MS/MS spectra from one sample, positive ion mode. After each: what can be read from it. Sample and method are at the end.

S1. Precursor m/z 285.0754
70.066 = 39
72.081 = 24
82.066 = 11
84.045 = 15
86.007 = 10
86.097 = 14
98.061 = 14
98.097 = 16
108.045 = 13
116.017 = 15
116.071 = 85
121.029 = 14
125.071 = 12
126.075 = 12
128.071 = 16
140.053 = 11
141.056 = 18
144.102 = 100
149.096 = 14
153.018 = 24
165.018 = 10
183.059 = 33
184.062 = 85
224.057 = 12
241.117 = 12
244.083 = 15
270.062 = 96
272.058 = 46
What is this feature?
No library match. No formula scored well. Low-mass fragments fit 149.096 C10H13O+, 144.102 C7H14NO2+, 128.071 C6H10NO2+, 125.071 C6H9N2O+, 116.071 C5H10NO2+, 108.045 C6H6NO+, 98.097 C6H12N+, 98.061 C5H8NO+, 86.097 C5H12N+, 84.045 C4H6NO+, 82.066 C5H8N+, 72.081 C4H10N+, 70.066 C4H8N+. Possible markers: 84.045 (glutamate or glutamine fragment), 70.066 (proline immonium). Retention time: 509 s.

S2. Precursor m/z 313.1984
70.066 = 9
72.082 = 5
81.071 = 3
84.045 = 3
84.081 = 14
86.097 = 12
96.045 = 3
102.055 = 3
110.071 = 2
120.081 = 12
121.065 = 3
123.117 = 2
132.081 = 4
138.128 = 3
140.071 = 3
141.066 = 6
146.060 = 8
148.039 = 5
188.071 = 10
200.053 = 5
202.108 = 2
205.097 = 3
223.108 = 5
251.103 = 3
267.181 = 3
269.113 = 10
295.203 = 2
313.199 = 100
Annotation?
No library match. Candidate ion formulas, none certain: C13H25N6O3+ 0.14. Low-mass fragments fit 138.128 C9H16N+, 132.081 C9H10N+, 123.117 C9H15+, 120.081 C8H10N+, 110.071 C5H8N3+, 102.055 C4H8NO2+, 96.045 C5H6NO+, 86.097 C5H12N+, 84.081 C5H10N+, 84.045 C4H6NO+, 81.071 C6H9+, 72.082 C4H10N+, 70.066 C4H8N+. Possible markers: 120.081 (phenylalanine immonium), 110.071 (histidine immonium), 86.097 (leucine or isoleucine immonium). Retention time: 507 s.

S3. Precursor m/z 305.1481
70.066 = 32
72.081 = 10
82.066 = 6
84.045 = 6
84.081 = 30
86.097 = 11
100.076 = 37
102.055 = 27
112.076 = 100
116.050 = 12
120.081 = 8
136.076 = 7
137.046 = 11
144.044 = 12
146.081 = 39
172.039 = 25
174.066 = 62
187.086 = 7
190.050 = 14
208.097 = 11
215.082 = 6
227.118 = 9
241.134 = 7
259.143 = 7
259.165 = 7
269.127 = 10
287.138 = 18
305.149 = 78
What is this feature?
Ion formula probably C16H21N2O4+. This scan alone may not settle the call. Retention time: 501 s.
Peaks: 70.066 = C4H8N+; 72.081 = C4H10N+; 82.066 = C5H8N+; 84.045 = C4H6NO+; 84.081 = C5H10N+; 86.097 = C5H12N+; 100.076 = C5H10NO+; 102.055 = C4H8NO2+; 112.076 = C6H10NO+; 116.050 = C8H6N+; 120.081 = C8H10N+; 136.076 = C8H10NO+; 144.044 = C9H6NO+; 146.081 = C6H12NO3+; 172.039 = C10H6NO2+; 187.086 = C11H11N2O+; 190.050 = C10H8NO3+; 208.097 = C11H14NO3+; 215.082 = C12H11N2O2+; 227.118 = C14H15N2O+; 241.134 = C15H17N2O+; 305.149 = C16H21N2O4+ precursor

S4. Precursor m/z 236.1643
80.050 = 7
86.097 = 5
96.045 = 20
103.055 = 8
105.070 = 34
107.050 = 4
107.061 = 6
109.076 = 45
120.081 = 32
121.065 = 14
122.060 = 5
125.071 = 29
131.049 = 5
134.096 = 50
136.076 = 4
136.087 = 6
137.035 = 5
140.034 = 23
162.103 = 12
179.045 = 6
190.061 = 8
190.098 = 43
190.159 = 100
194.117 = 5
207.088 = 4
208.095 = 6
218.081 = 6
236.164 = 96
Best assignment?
Likely 2-(pentylamino)-3-phenylpropanoic acid, CCCCCNC(Cc1ccccc1)C(=O)O (C14H21NO2, [M+H]+). Retention time: 521 s.
Chance of each structure for C14H21NO2 [M+H]+: 2-(pentylamino)-3-phenylpropanoic acid, CCCCCNC(Cc1ccccc1)C(=O)O (0.71); 2-(3-methylbutylamino)-3-phenylpropanoic acid, CC(C)CCNC(Cc1ccccc1)C(=O)O (0.05); something else (0.24)
Peaks: 80.050 = C5H6N+; 86.097 = C5H12N+ (piece *NCCCCC); 96.045 = C5H6NO+; 103.055 = C8H7+; 105.070 = C8H9+; 107.050 = C7H7O+; 120.081 = C8H10N+ phenylalanine immonium; 121.065 = C8H9O+; 122.060 = C7H8NO+; 134.096 = C9H12N+; 136.076 = C8H10NO+; 190.159 = C13H20N+; 194.117 = C11H16NO2+; 236.164 = C14H22NO2+ precursor

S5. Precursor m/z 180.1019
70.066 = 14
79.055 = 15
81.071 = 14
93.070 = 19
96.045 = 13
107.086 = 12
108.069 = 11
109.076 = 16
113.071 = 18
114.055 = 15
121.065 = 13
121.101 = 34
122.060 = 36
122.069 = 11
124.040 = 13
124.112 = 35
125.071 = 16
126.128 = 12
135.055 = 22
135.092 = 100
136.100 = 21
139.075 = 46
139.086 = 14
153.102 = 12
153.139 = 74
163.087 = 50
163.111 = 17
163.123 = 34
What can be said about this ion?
Ion formula probably C10H14NO2+. May be an in-source fragment. Some main peaks are unassigned, so the spectrum may be mixed. Retention time: 510 s.

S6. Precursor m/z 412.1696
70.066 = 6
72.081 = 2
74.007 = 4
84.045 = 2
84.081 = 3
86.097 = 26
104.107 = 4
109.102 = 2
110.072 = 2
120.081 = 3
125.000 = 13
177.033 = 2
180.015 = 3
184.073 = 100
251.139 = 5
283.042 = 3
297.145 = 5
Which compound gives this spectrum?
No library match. No formula scored well. Low-mass fragments fit 86.097 C5H12N+, 70.066 C4H8N+. Retention time: 499 s.

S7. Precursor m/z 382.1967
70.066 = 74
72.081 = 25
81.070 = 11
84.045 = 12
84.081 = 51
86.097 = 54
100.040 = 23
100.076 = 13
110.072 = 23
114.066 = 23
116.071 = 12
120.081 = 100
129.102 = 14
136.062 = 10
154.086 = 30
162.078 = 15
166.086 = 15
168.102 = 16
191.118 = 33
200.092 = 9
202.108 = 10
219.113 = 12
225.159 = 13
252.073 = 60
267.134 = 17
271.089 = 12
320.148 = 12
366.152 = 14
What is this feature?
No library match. No formula scored well. Low-mass fragments fit 162.078 C7H8N5+, 154.086 C8H12NO2+, 136.062 C5H6N5+, 129.102 C6H13N2O+, 120.081 C8H10N+, 116.071 C5H10NO2+, 114.066 C4H8N3O+, 110.072 C5H8N3+, 100.076 C5H10NO+, 100.040 C4H6NO2+, 86.097 C5H12N+, 84.081 C5H10N+, 84.045 C4H6NO+, 81.070 C6H9+, 72.081 C4H10N+, 70.066 C4H8N+. Possible markers: 120.081 (phenylalanine immonium), 110.072 (histidine immonium), 86.097 (leucine or isoleucine immonium). Retention time: 499 s.

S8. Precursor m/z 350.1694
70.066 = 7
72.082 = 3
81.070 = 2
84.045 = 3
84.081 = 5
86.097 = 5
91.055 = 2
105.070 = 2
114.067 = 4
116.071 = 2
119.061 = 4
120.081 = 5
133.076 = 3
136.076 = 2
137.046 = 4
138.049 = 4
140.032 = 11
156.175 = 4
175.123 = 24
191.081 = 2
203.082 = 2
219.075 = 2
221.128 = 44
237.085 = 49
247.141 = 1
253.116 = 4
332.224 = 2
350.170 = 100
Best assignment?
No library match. No formula scored well. Losses from the precursor: C5H7NO3 to 221.128. Low-mass fragments fit 156.175 C10H22N+, 137.046 C5H5N4O+, 133.076 C8H9N2+, 120.081 C8H10N+, 119.061 C7H7N2+, 114.067 C4H8N3O+, 86.097 C5H12N+, 84.081 C5H10N+, 84.045 C4H6NO+, 72.082 C4H10N+, 70.066 C4H8N+. Retention time: 520 s.

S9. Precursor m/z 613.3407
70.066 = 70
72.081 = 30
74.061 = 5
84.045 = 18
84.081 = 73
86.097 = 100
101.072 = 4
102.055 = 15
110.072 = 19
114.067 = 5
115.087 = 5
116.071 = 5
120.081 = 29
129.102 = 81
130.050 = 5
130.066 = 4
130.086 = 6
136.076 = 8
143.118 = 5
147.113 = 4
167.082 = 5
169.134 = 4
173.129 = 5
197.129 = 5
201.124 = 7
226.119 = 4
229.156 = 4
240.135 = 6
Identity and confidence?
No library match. No formula scored well. Low-mass fragments fit 136.076 C8H10NO+, 130.086 C6H12NO2+, 130.050 C5H8NO3+, 129.102 C6H13N2O+, 120.081 C8H10N+, 115.087 C5H11N2O+, 110.072 C5H8N3+, 102.055 C4H8NO2+, 86.097 C5H12N+, 84.081 C5H10N+, 84.045 C4H6NO+, 74.061 C3H8NO+, 72.081 C4H10N+, 70.066 C4H8N+. Possible markers: 120.081 (phenylalanine immonium), 110.072 (histidine immonium), 86.097 (leucine or isoleucine immonium). Retention time: 506 s.

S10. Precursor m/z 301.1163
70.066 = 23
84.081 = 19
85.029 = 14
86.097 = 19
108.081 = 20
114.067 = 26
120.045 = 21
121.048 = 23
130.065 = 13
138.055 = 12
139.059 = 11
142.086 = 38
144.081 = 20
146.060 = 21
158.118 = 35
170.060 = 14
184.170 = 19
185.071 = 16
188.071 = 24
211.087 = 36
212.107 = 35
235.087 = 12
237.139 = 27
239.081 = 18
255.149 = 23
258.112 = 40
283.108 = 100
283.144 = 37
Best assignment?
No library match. No formula scored well. Low-mass fragments fit 158.118 C8H16NO2+, 144.081 C10H10N+, 142.086 C7H12NO2+, 138.055 C7H8NO2+, 130.065 C9H8N+, 114.067 C4H8N3O+, 108.081 C7H10N+, 86.097 C5H12N+, 85.029 C4H5O2+, 84.081 C5H10N+, 70.066 C4H8N+. Possible markers: 86.097 (leucine or isoleucine immonium), 84.081 (lysine or pipecolate immonium), 70.066 (proline immonium). Retention time: 494 s.

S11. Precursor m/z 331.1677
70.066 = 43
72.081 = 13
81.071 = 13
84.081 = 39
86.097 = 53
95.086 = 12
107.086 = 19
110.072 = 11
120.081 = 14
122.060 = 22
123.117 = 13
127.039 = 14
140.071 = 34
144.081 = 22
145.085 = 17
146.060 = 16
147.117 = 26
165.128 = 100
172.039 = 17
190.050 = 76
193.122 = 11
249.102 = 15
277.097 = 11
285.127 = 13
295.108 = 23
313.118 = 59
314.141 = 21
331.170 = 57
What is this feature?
Ion formula C15H27N2O4S+; adduct and structure open. This scan alone may not settle the call. Retention time: 498 s.
Peaks: 70.066 = C4H8N+; 72.081 = C4H10N+; 81.071 = C6H9+; 84.081 = C5H10N+; 86.097 = C5H12N+; 95.086 = C7H11+; 107.086 = C8H11+; 120.081 = C8H10N+; 122.060 = C7H8NO+; 123.117 = C9H15+; 127.039 = C6H7O3+; 140.071 = C7H10NO2+; 144.081 = C10H10N+; 146.060 = C9H8NO+; 147.117 = C11H15+; 165.128 = C11H17O+; 172.039 = C10H6NO2+; 193.122 = C12H17O2+; 285.127 = C13H21N2O3S+; 331.170 = C15H27N2O4S+ precursor

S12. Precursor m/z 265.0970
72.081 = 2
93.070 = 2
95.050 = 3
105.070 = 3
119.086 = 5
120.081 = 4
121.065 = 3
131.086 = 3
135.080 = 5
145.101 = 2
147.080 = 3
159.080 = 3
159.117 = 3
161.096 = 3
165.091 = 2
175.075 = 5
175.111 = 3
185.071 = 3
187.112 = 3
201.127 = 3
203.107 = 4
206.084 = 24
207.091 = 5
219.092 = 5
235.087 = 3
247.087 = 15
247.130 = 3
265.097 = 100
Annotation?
[M+H]+ of C16H12N2O2; a weak lead is Perlolyrine, OCc1ccc(-c2nccc3c2[nH]c2ccccc23)o1 or something close to it. Retention time: 505 s.
Chance of each structure for C16H12N2O2 [M+H]+: Perlolyrine, OCc1ccc(-c2nccc3c2[nH]c2ccccc23)o1 (0.40); [2-(9H-pyrido[3,4-b]indol-1-yl)furan-3-yl]methanol, OCc1ccoc1-c1nccc2c1[nH]c1ccccc12 (0.31); OCc1ccc(-c2nccc3[nH]c4ccccc4c23)o1 (0.10); something else (0.19)
Peaks: 95.050 = C6H7O+; 105.070 = C8H9+; 121.065 = C8H9O+; 185.071 = C11H9N2O+; 206.084 = C14H10N2+•; 207.091 = C14H11N2+; 219.092 = C15H11N2+; 235.087 = C15H11N2O+; 247.087 = C16H11N2O+; 265.097 = C16H13N2O2+ precursor

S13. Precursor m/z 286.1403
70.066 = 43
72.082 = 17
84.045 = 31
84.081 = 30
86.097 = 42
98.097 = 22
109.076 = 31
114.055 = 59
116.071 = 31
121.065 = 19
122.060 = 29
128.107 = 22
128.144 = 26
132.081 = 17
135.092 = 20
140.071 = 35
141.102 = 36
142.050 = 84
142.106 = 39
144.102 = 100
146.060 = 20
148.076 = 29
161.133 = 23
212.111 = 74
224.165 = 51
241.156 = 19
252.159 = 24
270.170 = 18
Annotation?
Ion formula probably C12H20N3O5+. This scan alone may not settle the call. Retention time: 497 s.
Peaks: 70.066 = C4H8N+; 72.082 = C4H10N+; 84.045 = C4H6NO+; 84.081 = C5H10N+; 86.097 = C5H12N+; 98.097 = C6H12N+; 109.076 = C6H9N2+; 114.055 = C5H8NO2+; 116.071 = C5H10NO2+; 121.065 = C8H9O+; 122.060 = C7H8NO+; 128.107 = C7H14NO+; 128.144 = C8H18N+; 132.081 = C9H10N+; 135.092 = C8H11N2+; 140.071 = C7H10NO2+; 141.102 = C7H13N2O+; 142.050 = C6H8NO3+; 144.102 = C7H14NO2+; 146.060 = C9H8NO+; 148.076 = C9H10NO+

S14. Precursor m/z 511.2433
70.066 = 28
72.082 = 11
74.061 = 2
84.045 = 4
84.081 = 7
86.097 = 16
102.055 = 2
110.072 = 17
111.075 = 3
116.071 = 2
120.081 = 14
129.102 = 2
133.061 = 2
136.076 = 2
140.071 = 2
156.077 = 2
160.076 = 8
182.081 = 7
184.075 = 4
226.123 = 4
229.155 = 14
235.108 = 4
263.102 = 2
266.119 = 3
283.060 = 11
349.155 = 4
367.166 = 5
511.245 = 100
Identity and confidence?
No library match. No formula scored well. Low-mass fragments fit 156.077 C6H10N3O2+, 140.071 C7H10NO2+, 136.076 C8H10NO+, 129.102 C6H13N2O+, 120.081 C8H10N+, 116.071 C5H10NO2+, 110.072 C5H8N3+, 102.055 C4H8NO2+, 86.097 C5H12N+, 84.081 C5H10N+, 84.045 C4H6NO+, 74.061 C3H8NO+, 72.082 C4H10N+, 70.066 C4H8N+. Possible markers: 120.081 (phenylalanine immonium), 110.072 (histidine immonium), 84.081 (lysine or pipecolate immonium). Retention time: 514 s.

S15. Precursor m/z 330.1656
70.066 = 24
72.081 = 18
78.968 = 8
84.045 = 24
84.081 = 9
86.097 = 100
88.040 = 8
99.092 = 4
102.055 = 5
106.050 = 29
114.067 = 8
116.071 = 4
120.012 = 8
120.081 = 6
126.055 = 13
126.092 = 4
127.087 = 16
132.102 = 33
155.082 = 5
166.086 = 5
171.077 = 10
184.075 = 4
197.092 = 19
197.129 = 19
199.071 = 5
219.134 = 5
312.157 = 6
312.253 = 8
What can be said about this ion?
Ion C14H24N3O6+, likely [M+H]+ of C14H23N3O6; structure open. This scan alone may not settle the call. Retention time: 505 s.
Peaks: 70.066 = C4H8N+; 72.081 = C4H10N+; 84.045 = C4H6NO+; 84.081 = C5H10N+; 86.097 = C5H12N+; 88.040 = C3H6NO2+; 99.092 = C5H11N2+; 102.055 = C4H8NO2+; 106.050 = C3H8NO3+; 114.067 = C4H8N3O+; 116.071 = C5H10NO2+; 120.081 = C8H10N+; 126.055 = C6H8NO2+; 126.092 = C7H12NO+; 127.087 = C6H11N2O+; 132.102 = C6H14NO2+; 155.082 = C7H11N2O2+; 166.086 = C9H12NO2+; 171.077 = C7H11N2O3+; 197.092 = C9H13N2O3+; 197.129 = C10H17N2O2+; 199.071 = C8H11N2O4+; 219.134 = C9H19N2O4+; 312.157 = C14H22N3O5+

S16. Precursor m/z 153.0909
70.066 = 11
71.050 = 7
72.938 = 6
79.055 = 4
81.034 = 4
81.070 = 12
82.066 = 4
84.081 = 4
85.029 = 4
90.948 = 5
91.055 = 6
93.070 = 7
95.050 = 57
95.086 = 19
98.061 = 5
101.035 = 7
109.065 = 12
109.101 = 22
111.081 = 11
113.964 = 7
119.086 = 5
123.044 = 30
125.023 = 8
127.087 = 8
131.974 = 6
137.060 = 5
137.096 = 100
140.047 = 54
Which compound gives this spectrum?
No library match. No formula scored well. Losses from the precursor: C2H2O to 111.081, CO2 to 109.101. Low-mass fragments fit 137.096 C9H13O+, 123.044 C7H7O2+, 119.086 C9H11+, 111.081 C7H11O+, 109.101 C8H13+, 109.065 C7H9O+, 95.086 C7H11+, 95.050 C6H7O+, 93.070 C7H9+, 91.055 C7H7+, 81.070 C6H9+, 71.050 C4H7O+. Retention time: 515 s.

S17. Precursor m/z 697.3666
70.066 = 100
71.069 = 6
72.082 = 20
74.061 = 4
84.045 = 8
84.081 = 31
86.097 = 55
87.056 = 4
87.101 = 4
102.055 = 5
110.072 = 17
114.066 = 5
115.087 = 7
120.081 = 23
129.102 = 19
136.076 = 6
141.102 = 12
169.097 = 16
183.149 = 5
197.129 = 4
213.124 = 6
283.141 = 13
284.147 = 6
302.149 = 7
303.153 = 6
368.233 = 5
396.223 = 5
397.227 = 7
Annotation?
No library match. No formula scored well. Low-mass fragments fit 169.097 C8H13N2O2+, 141.102 C7H13N2O+, 136.076 C8H10NO+, 129.102 C6H13N2O+, 120.081 C8H10N+, 115.087 C5H11N2O+, 110.072 C5H8N3+, 86.097 C5H12N+, 84.081 C5H10N+, 84.045 C4H6NO+, 72.082 C4H10N+, 70.066 C4H8N+. Possible markers: 120.081 (phenylalanine immonium), 110.072 (histidine immonium), 86.097 (leucine or isoleucine immonium). Retention time: 504 s.

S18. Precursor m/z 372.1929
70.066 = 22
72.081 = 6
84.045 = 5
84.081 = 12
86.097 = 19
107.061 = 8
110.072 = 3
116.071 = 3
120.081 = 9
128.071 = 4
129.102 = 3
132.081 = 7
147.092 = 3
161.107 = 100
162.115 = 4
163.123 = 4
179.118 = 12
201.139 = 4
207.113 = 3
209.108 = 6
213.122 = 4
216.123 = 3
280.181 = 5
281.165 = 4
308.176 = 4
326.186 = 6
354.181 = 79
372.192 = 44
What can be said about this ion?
Ion C20H26N3O4+, likely [M+H]+ of C20H25N3O4; structure open. Retention time: 495 s.
Peaks: 70.066 = C4H8N+; 72.081 = C4H10N+; 84.045 = C4H6NO+; 84.081 = C5H10N+; 86.097 = C5H12N+; 107.061 = C6H7N2+; 120.081 = C8H10N+; 128.071 = C6H10NO2+; 132.081 = C9H10N+; 161.107 = C10H13N2+; 179.118 = C10H15N2O+; 209.108 = C14H13N2+; 280.181 = C18H22N3+; 281.165 = C18H21N2O+; 326.186 = C19H24N3O2+; 354.181 = C20H24N3O3+; 372.192 = C20H26N3O4+ precursor

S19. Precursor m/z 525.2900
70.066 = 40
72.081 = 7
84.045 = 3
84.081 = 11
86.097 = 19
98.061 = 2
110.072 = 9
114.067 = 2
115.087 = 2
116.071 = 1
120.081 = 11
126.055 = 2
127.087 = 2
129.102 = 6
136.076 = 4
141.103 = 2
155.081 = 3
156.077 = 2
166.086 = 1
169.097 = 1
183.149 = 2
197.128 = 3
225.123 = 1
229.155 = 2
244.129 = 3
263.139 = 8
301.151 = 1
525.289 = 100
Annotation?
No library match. No formula scored well. Low-mass fragments fit 141.103 C7H13N2O+, 136.076 C8H10NO+, 129.102 C6H13N2O+, 127.087 C6H11N2O+, 120.081 C8H10N+, 114.067 C4H8N3O+, 110.072 C5H8N3+, 98.061 C5H8NO+, 86.097 C5H12N+, 84.081 C5H10N+, 84.045 C4H6NO+, 72.081 C4H10N+, 70.066 C4H8N+. Possible markers: 120.081 (phenylalanine immonium), 110.072 (histidine immonium), 86.097 (leucine or isoleucine immonium). Retention time: 502 s.

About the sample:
Mass spectrometer: Q Exactive
Sample metadata: extract: methanol; medium: SY; run type: medium control
Project: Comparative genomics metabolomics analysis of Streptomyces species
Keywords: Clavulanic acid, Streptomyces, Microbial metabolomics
